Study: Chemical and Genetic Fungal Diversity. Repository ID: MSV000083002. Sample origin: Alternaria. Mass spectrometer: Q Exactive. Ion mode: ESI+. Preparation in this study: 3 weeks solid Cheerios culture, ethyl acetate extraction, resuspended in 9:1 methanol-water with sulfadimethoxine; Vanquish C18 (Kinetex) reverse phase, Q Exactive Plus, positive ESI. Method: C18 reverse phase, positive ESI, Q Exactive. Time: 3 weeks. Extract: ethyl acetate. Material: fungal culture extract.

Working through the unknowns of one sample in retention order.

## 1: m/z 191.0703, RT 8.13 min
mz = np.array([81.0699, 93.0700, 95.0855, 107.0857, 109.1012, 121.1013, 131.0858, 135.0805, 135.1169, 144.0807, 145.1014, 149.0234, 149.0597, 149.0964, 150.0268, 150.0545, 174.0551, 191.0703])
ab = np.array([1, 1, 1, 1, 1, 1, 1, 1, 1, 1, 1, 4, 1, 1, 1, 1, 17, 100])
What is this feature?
Reads as calcium adduct ion (CaC5H15N2O3+). A better scan would help confirm this. (p = 0.73)

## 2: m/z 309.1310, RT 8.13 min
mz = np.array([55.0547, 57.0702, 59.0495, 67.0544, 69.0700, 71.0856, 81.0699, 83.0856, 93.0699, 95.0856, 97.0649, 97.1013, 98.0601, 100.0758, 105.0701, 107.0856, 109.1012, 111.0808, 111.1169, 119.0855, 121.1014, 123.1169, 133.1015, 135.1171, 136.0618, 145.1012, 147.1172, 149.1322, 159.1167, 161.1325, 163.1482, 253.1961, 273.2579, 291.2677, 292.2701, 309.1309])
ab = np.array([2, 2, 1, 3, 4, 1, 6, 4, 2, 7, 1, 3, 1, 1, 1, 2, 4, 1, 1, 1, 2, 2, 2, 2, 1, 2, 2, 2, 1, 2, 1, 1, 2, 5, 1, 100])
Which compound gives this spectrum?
Ion formula probably C14H22NaO6+. (p = 0.56).
Fragment ions: 55.0547 C4H7+ | 57.0702 C4H9+ | 59.0495 C3H7O+ | 67.0544 C5H7+ | 69.0700 C5H9+ | 71.0856 C5H11+ | 81.0699 C6H9+ | 83.0856 C6H11+ | 93.0699 C7H9+ | 95.0856 C7H11+ | 97.0649 C6H9O+ | 97.1013 C7H13+ | 105.0701 C8H9+ | 107.0856 C8H11+ | 109.1012 C8H13+ | 111.0808 C7H11O+ | 111.1169 C8H15+ | 119.0855 C9H11+ | 123.1169 C9H15+ | 133.1015 C10H13+ | 135.1171 C10H15+ | 145.1012 C11H13+ | 147.1172 C11H15+ | 149.1322 C11H17+ | 159.1167 C12H15+ | 161.1325 C12H17+ | 163.1482 C12H19+ | 309.1309 C14H22NaO6+ precursor

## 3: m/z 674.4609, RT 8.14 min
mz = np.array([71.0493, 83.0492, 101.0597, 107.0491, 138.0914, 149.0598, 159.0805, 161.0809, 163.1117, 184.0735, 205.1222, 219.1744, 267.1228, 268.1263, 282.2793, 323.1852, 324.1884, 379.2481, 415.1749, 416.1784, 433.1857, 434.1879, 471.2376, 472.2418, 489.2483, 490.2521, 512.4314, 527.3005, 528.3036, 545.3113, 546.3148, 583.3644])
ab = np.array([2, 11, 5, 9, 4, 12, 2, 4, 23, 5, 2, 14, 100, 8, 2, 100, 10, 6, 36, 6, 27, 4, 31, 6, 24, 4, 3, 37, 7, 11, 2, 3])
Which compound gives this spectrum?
[M+NH4]+ of C39H60O8, probably CC(C)(C)c1cc(CCC(=O)OCC(CO)(CO)COC(=O)CCc2cc(C(C)(C)C)c(O)c(C(C)(C)C)c2)cc(C(C)(C)C)c1O. Likely class: Benzene and substituted derivatives. (p = 0.76).
Chance of each structure for C39H60O8 [M+NH4]+: CC(C)(C)c1cc(CCC(=O)OCC(CO)(CO)COC(=O)CCc2cc(C(C)(C)C)c(O)c(C(C)(C)C)c2)cc(C(C)(C)C)c1O, p=0.76 | something else, p=0.24
Fragment ions: 83.0492 C5H7O+ | 101.0597 C5H9O2+ | 107.0491 C7H7O+ hydroxybenzyl | 149.0598 C9H9O2+ | 161.0809 C7H13O4+ | 163.1117 C11H15O+ | 219.1744 C15H23O+ from *Cc1cc(C(C)(C)C)c(O)c(C(C)(C)C)c1 | 267.1228 C14H19O5+ | 323.1852 C18H27O5+ | 379.2481 C22H35O5+ | 433.1857 C23H29O8+ | 489.2483 C27H37O8+ | 545.3113 C31H45O8+

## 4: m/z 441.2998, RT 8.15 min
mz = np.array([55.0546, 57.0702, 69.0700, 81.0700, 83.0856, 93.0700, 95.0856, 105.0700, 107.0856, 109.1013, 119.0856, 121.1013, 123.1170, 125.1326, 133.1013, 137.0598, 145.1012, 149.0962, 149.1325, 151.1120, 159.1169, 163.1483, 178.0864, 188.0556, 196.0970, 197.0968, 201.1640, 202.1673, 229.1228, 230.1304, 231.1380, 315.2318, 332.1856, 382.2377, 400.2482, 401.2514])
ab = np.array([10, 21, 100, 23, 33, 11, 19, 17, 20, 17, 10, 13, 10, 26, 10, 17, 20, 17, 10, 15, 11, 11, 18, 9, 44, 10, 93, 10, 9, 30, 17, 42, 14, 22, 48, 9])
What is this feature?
Ion C28H41O4+, likely [M+H]+ of C28H40O4; structure open. (p = 0.83).
Fragment ions: 55.0546 C4H7+ | 57.0702 C4H9+ | 69.0700 C5H9+ | 81.0700 C6H9+ | 83.0856 C6H11+ | 93.0700 C7H9+ | 95.0856 C7H11+ | 105.0700 C8H9+ | 107.0856 C8H11+ | 109.1013 C8H13+ | 119.0856 C9H11+ | 123.1170 C9H15+ | 125.1326 C9H17+ | 133.1013 C10H13+ | 137.0598 C8H9O2+ | 145.1012 C11H13+ | 149.0962 C10H13O+ | 149.1325 C11H17+ | 151.1120 C10H15O+ | 159.1169 C12H15+ | 163.1483 C12H19+ | 197.0968 C14H13O+ | 201.1640 C15H21+ | 229.1228 C15H17O2+ | 230.1304 C15H18O2+• | 231.1380 C15H19O2+ | 315.2318 C21H31O2+

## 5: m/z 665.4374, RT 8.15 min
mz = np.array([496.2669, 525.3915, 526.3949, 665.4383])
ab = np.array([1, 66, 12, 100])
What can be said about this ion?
Ion formula probably C39H62NaO7+. This ion alone may not settle the call. (p = 0.90).
Fragment ions: 525.3915 C32H54NaO4+ | 665.4383 C39H62NaO7+ precursor

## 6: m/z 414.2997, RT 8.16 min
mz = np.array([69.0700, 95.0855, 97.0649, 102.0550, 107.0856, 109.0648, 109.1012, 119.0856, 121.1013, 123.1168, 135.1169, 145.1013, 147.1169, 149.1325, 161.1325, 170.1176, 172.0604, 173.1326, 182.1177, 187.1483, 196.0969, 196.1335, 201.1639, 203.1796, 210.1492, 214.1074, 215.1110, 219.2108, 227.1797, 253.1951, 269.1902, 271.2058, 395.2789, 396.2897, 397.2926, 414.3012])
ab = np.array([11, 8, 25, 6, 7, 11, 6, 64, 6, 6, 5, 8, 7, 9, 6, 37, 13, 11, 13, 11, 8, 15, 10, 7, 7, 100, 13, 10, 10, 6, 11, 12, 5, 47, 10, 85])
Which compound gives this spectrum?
Ion C26H40NO3+, likely [M+H]+ of C26H39NO3; structure open. (p = 0.97).
Chance of each structure for C26H39NO3 [M+H]+: CC=C(C)C1C=CC2CC(C)CC(C)C2C1C(O)=C1C(=O)C(C(C)CC)N(C)C1=O, p=0.28 | Trichobotrysin E, CC=C(C)C1C(C)=CC2CCCC(C)C2C1C(O)=C1C(=O)C(C(C)CC)N(C)C1=O, p=0.17 | something else, p=0.55
Fragment ions: 69.0700 C5H9+ | 95.0855 C7H11+ | 97.0649 C6H9O+ | 102.0550 C4H8NO2+ | 107.0856 C8H11+ | 109.0648 C7H9O+ | 109.1012 C8H13+ | 119.0856 C9H11+ | 123.1168 C9H15+ | 135.1169 C10H15+ | 145.1013 C11H13+ | 147.1169 C11H15+ | 149.1325 C11H17+ | 161.1325 C12H17+ | 170.1176 C9H16NO2+ | 173.1326 C13H17+ | 182.1177 C10H16NO2+ | 187.1483 C14H19+ | 196.0969 C10H14NO3+ | 196.1335 C11H18NO2+ | 201.1639 C15H21+ | 203.1796 C15H23+ | 210.1492 C12H20NO2+ | 219.2108 C16H27+ | 227.1797 C17H23+ | 253.1951 C19H25+ | 269.1902 C19H25O+ | 271.2058 C19H27O+ | 396.2897 C26H38NO2+ (H2O lost) | 414.3012 C26H40NO3+ precursor

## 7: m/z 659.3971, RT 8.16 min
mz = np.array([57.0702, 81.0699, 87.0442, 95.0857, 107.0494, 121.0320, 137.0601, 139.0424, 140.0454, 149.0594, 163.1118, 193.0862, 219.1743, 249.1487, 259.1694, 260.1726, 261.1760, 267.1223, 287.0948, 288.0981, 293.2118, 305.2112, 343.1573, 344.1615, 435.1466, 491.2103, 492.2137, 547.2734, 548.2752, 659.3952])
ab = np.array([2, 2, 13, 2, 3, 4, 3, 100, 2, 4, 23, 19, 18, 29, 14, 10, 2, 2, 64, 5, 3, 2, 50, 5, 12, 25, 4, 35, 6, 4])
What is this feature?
Ion C38H59O7S+, likely [M+H]+ of C38H58O7S; structure open. (p = 0.83).
Chance of each structure for C38H58O7S [M+H]+: CC(C)(C)c1cc(CCC(=O)OCCS(=O)CCOC(=O)CCc2cc(C(C)(C)C)c(O)c(C(C)(C)C)c2)cc(C(C)(C)C)c1O (in silico), p=0.18 | something else, p=0.82
Fragment ions: 87.0442 C4H7O2+ | 139.0424 C4H11O3S+ | 163.1118 C11H15O+ | 193.0862 C11H13O3+ | 219.1743 C15H23O+ | 249.1487 C15H21O3+ | 259.1694 C17H23O2+ | 287.0948 C13H19O5S+ | 343.1573 C17H27O5S+ | 435.1466 C22H27O7S+ | 491.2103 C26H35O7S+ | 547.2734 C30H43O7S+ | 659.3952 C38H59O7S+ precursor

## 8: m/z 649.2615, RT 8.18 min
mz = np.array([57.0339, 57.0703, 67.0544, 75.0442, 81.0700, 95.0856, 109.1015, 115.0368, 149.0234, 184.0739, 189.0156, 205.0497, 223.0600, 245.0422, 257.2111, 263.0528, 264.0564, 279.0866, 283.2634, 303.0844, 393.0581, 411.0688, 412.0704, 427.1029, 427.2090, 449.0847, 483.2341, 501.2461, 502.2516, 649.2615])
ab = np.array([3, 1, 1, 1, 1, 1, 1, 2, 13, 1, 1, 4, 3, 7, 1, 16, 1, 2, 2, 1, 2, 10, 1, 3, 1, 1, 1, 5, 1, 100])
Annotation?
Ion C34H42NaO11+, likely [M+Na]+ of C34H42O11; structure open. (p = 0.78).
Fragment ions: 57.0339 C3H5O+ | 57.0703 C4H9+ | 75.0442 C3H7O2+ | 81.0700 C6H9+ | 95.0856 C7H11+ | 109.1015 C8H13+ | 115.0368 C3H8NaO3+ | 149.0234 C8H5O3+ | 205.0497 C11H9O4+ | 223.0600 C11H11O5+ | 245.0422 C11H10NaO5+ | 257.2111 C15H29O3+ | 263.0528 C11H12NaO6+ | 279.0866 C14H15O6+ | 283.2634 C18H35O2+ | 303.0844 C14H16NaO6+ | 393.0581 C19H14NaO8+ | 411.0688 C19H16NaO9+ | 427.1029 C22H19O9+ | 427.2090 C23H32NaO6+ | 449.0847 C22H18NaO9+ | 483.2341 C26H36NaO7+ | 501.2461 C26H38NaO8+ | 649.2615 C34H42NaO11+ precursor

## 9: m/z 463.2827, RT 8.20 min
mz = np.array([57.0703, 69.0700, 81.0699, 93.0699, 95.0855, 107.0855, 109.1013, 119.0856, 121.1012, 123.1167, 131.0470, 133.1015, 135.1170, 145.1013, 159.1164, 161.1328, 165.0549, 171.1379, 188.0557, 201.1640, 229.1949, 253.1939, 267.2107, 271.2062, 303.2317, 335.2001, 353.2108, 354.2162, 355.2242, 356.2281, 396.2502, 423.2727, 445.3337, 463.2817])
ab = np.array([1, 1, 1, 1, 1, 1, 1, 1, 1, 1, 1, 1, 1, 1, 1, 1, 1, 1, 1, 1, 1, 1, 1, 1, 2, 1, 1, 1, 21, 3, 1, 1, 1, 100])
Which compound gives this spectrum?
Ion C28H40NaO4+, likely [M+Na]+ of C28H40O4; structure open. (p = 0.77).
Chance of each structure for C28H40O4 [M+Na]+: Jiangxienone, CC(C)C(C)C=CC(C)C1CCC2C(=CC(=O)OC3(C)CCC=CC3=O)C(=O)CCC21C, p=0.43 | something else, p=0.57
Fragment ions: 69.0700 C5H9+ | 81.0699 C6H9+ | 95.0855 C7H11+ | 109.1013 C8H13+ | 119.0856 C9H11+ | 145.1013 C11H13+ | 159.1164 C12H15+ | 161.1328 C12H17+ | 171.1379 C10H19O2+ | 201.1640 C15H21+ | 267.2107 C20H27+ | 303.2317 C20H31O2+ | 355.2242 C21H32NaO3+ | 463.2817 C28H40NaO4+ precursor

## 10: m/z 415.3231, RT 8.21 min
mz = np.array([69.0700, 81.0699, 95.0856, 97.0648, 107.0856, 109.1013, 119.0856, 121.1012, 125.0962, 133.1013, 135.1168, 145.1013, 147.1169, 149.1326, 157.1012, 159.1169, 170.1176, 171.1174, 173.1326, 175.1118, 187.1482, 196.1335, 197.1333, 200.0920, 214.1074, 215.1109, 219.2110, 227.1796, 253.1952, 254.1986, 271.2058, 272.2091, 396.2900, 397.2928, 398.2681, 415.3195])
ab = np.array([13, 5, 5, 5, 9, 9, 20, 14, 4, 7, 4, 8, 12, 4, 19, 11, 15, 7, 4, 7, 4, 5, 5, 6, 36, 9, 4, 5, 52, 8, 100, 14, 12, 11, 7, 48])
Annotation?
Low-mass fragments fit 171.1174 C13H15+, 170.1176 C9H16NO2+, 159.1169 C12H15+, 157.1012 C12H13+, 147.1169 C11H15+, 145.1013 C11H13+, 133.1013 C10H13+, 119.0856 C9H11+, 109.1013 C8H13+, 107.0856 C8H11+, 95.0856 C7H11+, 81.0699 C6H9+, 69.0700 C5H9+. No formula scored well. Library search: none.

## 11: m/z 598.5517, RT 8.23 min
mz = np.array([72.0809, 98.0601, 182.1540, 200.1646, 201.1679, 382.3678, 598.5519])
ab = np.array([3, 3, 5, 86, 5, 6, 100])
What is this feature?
Ion formula probably C35H72N3O4+. (p = 0.50).
Fragment ions: 182.1540 C11H20NO+ | 200.1646 C11H22NO2+ | 382.3678 C24H48NO2+ | 598.5519 C35H72N3O4+ precursor

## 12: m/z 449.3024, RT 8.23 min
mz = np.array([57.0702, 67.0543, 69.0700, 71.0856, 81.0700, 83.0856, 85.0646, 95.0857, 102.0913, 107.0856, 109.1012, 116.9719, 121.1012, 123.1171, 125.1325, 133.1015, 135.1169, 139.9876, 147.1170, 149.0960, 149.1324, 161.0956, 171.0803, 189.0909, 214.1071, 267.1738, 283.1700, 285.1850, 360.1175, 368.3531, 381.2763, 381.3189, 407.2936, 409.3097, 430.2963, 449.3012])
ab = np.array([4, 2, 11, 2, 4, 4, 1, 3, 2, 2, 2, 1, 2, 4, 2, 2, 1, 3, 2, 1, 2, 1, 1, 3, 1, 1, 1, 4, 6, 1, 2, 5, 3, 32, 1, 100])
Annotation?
Ion C28H42NaO3+, likely [M+Na]+ of C28H42O3; structure open. (p = 0.78).
Fragment ions: 57.0702 C4H9+ | 67.0543 C5H7+ | 69.0700 C5H9+ | 71.0856 C5H11+ | 81.0700 C6H9+ | 83.0856 C6H11+ | 95.0857 C7H11+ | 107.0856 C8H11+ | 109.1012 C8H13+ | 123.1171 C9H15+ | 125.1325 C9H17+ | 133.1015 C10H13+ | 147.1170 C11H15+ | 149.1324 C11H17+ | 189.0909 C12H13O2+ | 285.1850 C19H25O2+ | 381.2763 C24H38NaO2+ (C4H4O lost) | 407.2936 C28H39O2+ (H3NaO lost) | 409.3097 C28H41O2+ (HNaO lost) | 449.3012 C28H42NaO3+ precursor

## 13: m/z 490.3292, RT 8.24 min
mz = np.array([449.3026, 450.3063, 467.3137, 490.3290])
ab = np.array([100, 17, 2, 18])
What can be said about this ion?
Ion formula probably C30H45NNaO3+. This ion alone may not settle the call. (p = 0.76).
Fragment ions: 449.3026 C28H42NaO3+ (C2H3N lost) | 490.3290 C30H45NNaO3+ precursor

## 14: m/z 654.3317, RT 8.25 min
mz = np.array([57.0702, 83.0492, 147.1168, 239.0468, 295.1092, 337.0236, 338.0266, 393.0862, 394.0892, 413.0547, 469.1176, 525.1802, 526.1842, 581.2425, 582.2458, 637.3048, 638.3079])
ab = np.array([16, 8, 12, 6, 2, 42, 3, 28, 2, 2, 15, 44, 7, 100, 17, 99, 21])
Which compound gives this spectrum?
Tentatively CC(C)(C)c1ccc(OP2(=O)OCC3(CO2)COP(=O)(Oc2ccc(C(C)(C)C)cc2C(C)(C)C)OC3)c(C(C)(C)C)c1 (C33H50O8P2, [M+NH4]+). Likely class: Organic phosphoric acids and derivatives. (p = 0.65).
Chance of each structure for C33H50O8P2 [M+NH4]+: CC(C)(C)c1ccc(OP2(=O)OCC3(CO2)COP(=O)(Oc2ccc(C(C)(C)C)cc2C(C)(C)C)OC3)c(C(C)(C)C)c1, p=0.65 | something else, p=0.35
Fragment ions: 57.0702 C4H9+ | 83.0492 C5H7O+ | 147.1168 C11H15+ | 239.0468 C11H12O4P+ | 337.0236 C11H15O8P2+ | 393.0862 C15H23O8P2+ | 469.1176 C21H27O8P2+ | 525.1802 C25H35O8P2+ | 581.2425 C29H43O8P2+ (C4H11N lost) | 637.3048 C33H51O8P2+ (NH3 lost)

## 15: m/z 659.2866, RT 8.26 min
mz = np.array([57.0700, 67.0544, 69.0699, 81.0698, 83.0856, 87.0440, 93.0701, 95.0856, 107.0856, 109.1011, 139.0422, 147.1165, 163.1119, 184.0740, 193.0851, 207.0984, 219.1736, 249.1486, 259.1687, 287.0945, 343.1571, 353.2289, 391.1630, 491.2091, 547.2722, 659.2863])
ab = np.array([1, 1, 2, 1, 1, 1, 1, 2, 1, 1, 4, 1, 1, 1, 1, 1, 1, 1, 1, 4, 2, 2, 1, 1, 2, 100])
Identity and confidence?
Ion formula probably C33H50NaO8P2+. This ion alone may not settle the call. (p = 0.76).
Fragment ions: 57.0700 C4H9+ | 67.0544 C5H7+ | 69.0699 C5H9+ | 81.0698 C6H9+ | 83.0856 C6H11+ | 87.0440 C4H7O2+ | 93.0701 C7H9+ | 95.0856 C7H11+ | 107.0856 C8H11+ | 109.1011 C8H13+ | 147.1165 C11H15+ | 163.1119 C11H15O+ | 184.0740 C9H12O4+• | 193.0851 C11H13O3+ | 207.0984 C10H16NaO3+ | 219.1736 C15H23O+ | 249.1486 C15H21O3+ | 259.1687 C17H23O2+ | 287.0945 C11H22NaO3P2+ | 343.1571 C15H30NaO3P2+ | 353.2289 C18H34NaO5+ | 491.2091 C24H38NaO5P2+ | 659.2863 C33H50NaO8P2+ precursor
